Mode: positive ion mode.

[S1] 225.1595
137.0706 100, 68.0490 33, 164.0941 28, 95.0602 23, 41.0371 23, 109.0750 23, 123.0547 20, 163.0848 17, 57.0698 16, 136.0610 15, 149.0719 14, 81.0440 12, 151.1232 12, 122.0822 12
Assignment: Fragment formulas: 137.0706 C7H9N2O+, 68.0490 C4H6N+. Likely formula C12H20N2O2 ([M+H]+, ion C12H21N2O2+). Likely class: Diazines. Retention time: 9.5 min.
Chance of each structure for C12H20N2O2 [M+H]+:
- Aspergillic acid, CCC(C)c1cnc(CC(C)C)c(=O)n1O (22%)
- Neoaspergillic acid, CC(C)Cc1ncc(CC(C)C)[n+]([O-])c1O (4%)
- none of these (74%)

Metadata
Species: Aspergillus section Flavi
Instrument: Agilent Quadrupole Time-of-Flight LC/MS
Sample metadata: material: agar culture plugs; medium: Czapek yeast agar (CYA); extract: isopropanol:ethyl acetate (1:3) with 1% formic acid; time: 7 days
Project: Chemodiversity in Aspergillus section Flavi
